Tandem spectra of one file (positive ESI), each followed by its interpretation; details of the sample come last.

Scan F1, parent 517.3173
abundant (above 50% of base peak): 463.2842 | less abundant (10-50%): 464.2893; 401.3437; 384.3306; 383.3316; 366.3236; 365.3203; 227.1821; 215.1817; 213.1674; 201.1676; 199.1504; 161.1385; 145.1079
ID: C27H49O7S+; most likely C27H48O7S as [M+H]+. No structure assigned. RT 5.4 min.
Chance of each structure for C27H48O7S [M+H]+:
- CC(CCCC(C)C1CCC2C3C(O)CC4CC(O)CCC4(C)C3CC(O)C12C)COS(=O)(=O)O (in silico) (5%)
- CC(C)C(CCC(C)C1CCC2C3C(O)CC4CC(O)CCC4(C)C3CC(O)C12C)OS(=O)(=O)O (in silico) (5%)
- not listed (90%)
Peak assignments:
- 463.2842 = C27H43O4S+ (loss of 3 H2O)
- 401.3437 = C24H49O2S+
- 383.3316 = C24H47OS+
- 365.3203 = C24H45S+
- 227.1821 = C14H27S+
- 215.1817 = C13H27S+
- 213.1674 = C13H25S+
- 201.1676 = C12H25S+
- 199.1504 = C12H23S+

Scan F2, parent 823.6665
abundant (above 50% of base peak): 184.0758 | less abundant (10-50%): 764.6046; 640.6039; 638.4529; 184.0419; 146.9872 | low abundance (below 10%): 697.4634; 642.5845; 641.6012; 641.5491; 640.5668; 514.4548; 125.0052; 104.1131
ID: Likely the lipid SM 43:4;O2 (C48H91N2O6P, [M+H]+). RT 8.0 min.
Peak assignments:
- 642.5845 = C42H76NO3+
- 640.6039 = C43H78NO2+
- 640.5668 = C42H74NO3+
- 638.4529 = C36H65NO6P+
- 184.0758 = C12H10NO+

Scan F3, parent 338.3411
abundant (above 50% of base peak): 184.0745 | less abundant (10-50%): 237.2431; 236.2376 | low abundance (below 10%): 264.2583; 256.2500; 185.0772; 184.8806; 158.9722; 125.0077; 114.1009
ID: Ranked ion formulas (unconfirmed): C22H44NO+ 0.76. The first would be C22H43NO as [M+H]+. RT 8.1 min.

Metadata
Source given for the study: animalia
Acquired on: maXis
Preparation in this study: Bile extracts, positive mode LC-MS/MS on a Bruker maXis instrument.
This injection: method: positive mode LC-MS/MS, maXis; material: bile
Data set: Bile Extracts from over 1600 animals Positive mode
Tags: Bile Acids, Animals, Bile Salts
